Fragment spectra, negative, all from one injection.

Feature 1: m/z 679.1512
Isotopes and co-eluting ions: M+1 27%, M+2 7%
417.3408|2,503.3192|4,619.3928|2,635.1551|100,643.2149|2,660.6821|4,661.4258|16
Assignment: Tentative composition C30H31O18-. A better scan would help confirm this. RT 2931 s. Energy setting: 35.

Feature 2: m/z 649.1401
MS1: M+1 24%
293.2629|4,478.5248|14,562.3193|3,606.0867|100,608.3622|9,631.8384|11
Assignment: Ranked ion formulas (unconfirmed): C29H29O17- 0.54. Top candidate: [M-H]- of C29H30O17. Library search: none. RT 2917 s. Energy setting: 35.

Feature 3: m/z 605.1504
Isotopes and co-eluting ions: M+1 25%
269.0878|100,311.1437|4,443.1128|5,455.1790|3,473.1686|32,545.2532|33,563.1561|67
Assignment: Tentative composition C28H29O15-. A better scan would help confirm this. Much of the strong signal is not assigned to this ion. RT 2913 s. Energy setting: 35.

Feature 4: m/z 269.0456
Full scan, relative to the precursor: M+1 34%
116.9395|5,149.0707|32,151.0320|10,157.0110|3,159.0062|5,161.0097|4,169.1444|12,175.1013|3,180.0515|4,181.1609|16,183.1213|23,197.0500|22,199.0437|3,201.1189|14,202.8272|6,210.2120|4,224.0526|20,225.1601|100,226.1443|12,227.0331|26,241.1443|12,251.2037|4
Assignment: Tentative composition C15H9O5-. RT 2905 s. Energy setting: 35.

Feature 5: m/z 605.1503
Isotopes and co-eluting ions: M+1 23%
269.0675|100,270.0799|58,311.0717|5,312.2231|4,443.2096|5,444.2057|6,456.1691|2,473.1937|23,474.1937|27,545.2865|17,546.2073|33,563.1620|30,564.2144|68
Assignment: Tentative composition C28H29O15-. Much of the strong signal is not assigned to this ion. RT 2916 s. Energy setting: 35.

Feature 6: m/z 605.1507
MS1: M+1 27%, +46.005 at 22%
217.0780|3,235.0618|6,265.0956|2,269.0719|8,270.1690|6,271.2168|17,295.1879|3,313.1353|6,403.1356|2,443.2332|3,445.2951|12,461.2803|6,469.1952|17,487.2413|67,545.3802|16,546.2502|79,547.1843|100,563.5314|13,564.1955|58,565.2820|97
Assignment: Tentative composition C28H29O15-. A better scan would help confirm this. Much of the strong signal is not assigned to this ion. RT 2888 s. Energy setting: 35.

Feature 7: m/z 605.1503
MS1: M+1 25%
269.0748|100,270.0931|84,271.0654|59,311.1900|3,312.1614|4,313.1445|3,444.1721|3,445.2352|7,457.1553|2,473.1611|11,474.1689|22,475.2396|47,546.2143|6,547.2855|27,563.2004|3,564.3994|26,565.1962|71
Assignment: Tentative composition C28H29O15-. A better scan would help confirm this. Much of the strong signal is not assigned to this ion. RT 2924 s. Energy setting: 35.

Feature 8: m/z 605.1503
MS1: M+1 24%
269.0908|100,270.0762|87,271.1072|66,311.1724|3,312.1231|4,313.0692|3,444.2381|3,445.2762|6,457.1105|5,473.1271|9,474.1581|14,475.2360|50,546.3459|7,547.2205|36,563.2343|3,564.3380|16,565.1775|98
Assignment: Tentative composition C28H29O15-. A better scan would help confirm this. Much of the strong signal is not assigned to this ion. RT 2920 s. Energy setting: 35.

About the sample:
Listed for the study as a whole: Petroselinum crispum, blank sample
Instrument: LTQ-FT (Thermo Fisher Scientific)
Run details: tissue: shoot; treatment: greenhouse grown, 34S labeled; cultivar: Paramount; organism: Petroselinum crispum
Title: LC-MS analysis of parsley
